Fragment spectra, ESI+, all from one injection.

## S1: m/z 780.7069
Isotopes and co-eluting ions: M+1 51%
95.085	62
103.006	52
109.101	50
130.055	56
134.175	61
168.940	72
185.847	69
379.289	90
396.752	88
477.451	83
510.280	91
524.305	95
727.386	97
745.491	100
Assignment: Ion formula probably C48H94NO6+. This scan alone may not settle the call. RT = 671 s Collision energy 35.

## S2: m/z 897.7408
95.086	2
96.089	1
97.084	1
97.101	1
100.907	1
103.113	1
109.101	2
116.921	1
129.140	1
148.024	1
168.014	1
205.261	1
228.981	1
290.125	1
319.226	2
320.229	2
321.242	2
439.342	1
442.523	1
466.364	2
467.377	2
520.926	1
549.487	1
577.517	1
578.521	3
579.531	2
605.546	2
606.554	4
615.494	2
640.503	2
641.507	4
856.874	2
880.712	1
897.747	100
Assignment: Ion formula probably C55H100NaO7+. What was isolated is the M+2 isotope of that ion. Estimated probability 0.58. RT = 670 s Collision energy 35.

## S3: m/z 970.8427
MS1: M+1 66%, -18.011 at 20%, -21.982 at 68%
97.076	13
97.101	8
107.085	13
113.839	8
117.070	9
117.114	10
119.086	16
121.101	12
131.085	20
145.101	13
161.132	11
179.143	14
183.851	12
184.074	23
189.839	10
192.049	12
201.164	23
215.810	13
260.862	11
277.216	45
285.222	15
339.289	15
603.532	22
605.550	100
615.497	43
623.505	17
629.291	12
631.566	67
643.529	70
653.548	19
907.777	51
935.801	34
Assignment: Low-mass fragments fit 161.132 C12H17+, 145.101 C11H13+, 131.085 C10H11+, 121.101 C9H13+, 119.086 C9H11+, 117.114 C4H13N4+, 117.070 C9H9+, 107.085 C8H11+, 97.101 C7H13+, 97.076 C5H9N2+. No formula scored well. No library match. RT = 669 s Collision energy 35.

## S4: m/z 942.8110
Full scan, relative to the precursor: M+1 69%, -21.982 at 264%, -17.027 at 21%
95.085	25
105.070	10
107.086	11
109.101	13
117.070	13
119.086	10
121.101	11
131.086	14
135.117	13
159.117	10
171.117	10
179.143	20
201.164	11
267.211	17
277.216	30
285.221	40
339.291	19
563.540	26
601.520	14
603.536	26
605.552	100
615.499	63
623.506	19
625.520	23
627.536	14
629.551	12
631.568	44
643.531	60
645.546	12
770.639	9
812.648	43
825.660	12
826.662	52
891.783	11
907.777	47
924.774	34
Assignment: Ion formula probably C59H108NO7+. This scan alone may not settle the call. Estimated probability 0.74. RT = 669 s Collision energy 35.
Peaks:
  95.085 C7H11+
  105.070 C8H9+
  107.086 C8H11+
  109.101 C8H13+
  117.070 C9H9+
  119.086 C9H11+
  121.101 C9H13+
  131.086 C10H11+
  135.117 C10H15+
  159.117 C12H15+
  171.117 C13H15+
  179.143 C12H19O+
  201.164 C15H21+
  267.211 C20H27+
  277.216 C18H29O2+
  285.221 C20H29O+
  339.291 C24H37N+•
  563.540 C37H71O3+
  601.520 C39H69O4+
  603.536 C39H71O4+
  615.499 C39H67O5+
  625.520 C41H69O4+
  627.536 C41H71O4+
  629.551 C41H73O4+
  631.568 C41H75O4+
  643.531 C41H71O5+
  645.546 C41H73O5+
  907.777 C59H103O6+ (H2O + NH3 lost)
  924.774 C59H104O7+•

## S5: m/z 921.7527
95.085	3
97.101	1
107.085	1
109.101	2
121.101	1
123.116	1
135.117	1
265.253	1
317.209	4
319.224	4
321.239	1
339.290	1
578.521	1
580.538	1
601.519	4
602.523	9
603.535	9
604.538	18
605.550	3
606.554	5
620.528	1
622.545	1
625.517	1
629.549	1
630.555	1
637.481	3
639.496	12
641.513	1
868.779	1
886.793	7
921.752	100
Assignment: Ion formula probably C57H102NaO7+. The spectrum may be mixed. RT = 670 s Collision energy 35.
Peaks:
  95.085 C7H11+
  97.101 C7H13+
  107.085 C8H11+
  109.101 C8H13+
  121.101 C9H13+
  135.117 C10H15+
  265.253 C18H33O+
  317.209 C18H30NaO3+
  319.224 C18H32NaO3+
  321.239 C18H34NaO3+
  339.290 C21H39O3+
  601.519 C39H69O4+
  603.535 C39H71O4+
  637.481 C39H66NaO5+
  921.752 C57H102NaO7+ precursor

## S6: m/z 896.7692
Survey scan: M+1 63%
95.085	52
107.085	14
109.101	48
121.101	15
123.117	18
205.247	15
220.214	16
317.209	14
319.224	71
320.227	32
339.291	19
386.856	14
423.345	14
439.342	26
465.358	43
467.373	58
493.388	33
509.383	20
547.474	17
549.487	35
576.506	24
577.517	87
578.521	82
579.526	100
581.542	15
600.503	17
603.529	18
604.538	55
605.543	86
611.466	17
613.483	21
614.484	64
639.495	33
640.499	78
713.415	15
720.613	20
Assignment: Ion formula probably C57H102NO6+. This scan alone may not settle the call. RT = 670 s Collision energy 35.

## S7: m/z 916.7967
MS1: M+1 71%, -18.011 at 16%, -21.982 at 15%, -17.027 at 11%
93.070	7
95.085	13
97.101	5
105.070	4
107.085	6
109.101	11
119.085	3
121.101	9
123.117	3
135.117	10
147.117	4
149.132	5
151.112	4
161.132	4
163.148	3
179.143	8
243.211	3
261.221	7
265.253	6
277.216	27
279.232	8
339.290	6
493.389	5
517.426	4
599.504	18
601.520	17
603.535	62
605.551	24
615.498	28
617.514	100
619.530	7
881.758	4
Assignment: Ion formula probably C57H106NO7+. RT = 671 s Collision energy 35.
Peaks:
  93.070 C7H9+
  95.085 C7H11+
  97.101 C7H13+
  107.085 C8H11+
  109.101 C8H13+
  121.101 C9H13+
  135.117 C10H15+
  147.117 C11H15+
  149.132 C11H17+
  151.112 C10H15O+
  179.143 C12H19O+
  261.221 C18H29O+
  265.253 C18H33O+
  277.216 C18H29O2+
  279.232 C18H31O2+
  339.290 C21H39O3+
  493.389 C30H53O5+
  517.426 C33H57O4+
  599.504 C39H67O4+
  601.520 C39H69O4+
  603.535 C39H71O4+
  605.551 C39H73O4+
  615.498 C39H67O5+
  617.514 C39H69O5+
  619.530 C39H71O5+
  881.758 C57H101O6+ (H2O + NH3 lost)

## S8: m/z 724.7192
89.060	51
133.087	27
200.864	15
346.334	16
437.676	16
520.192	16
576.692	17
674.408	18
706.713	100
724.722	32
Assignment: Ion formula probably C46H94NO4+. RT = 668 s Collision energy 35.

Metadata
Source: Homo sapiens
MS platform: Obitrap ID-X Tribrid
Study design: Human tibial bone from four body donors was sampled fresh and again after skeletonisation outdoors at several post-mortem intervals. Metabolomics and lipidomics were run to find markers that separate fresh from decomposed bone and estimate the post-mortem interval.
Material: tibial bone
Clinical group: deceased body donor
Decomposition stage: Fresh
Method: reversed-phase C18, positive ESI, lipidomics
Time: 2-10 days (fresh, pre-placement)
Project: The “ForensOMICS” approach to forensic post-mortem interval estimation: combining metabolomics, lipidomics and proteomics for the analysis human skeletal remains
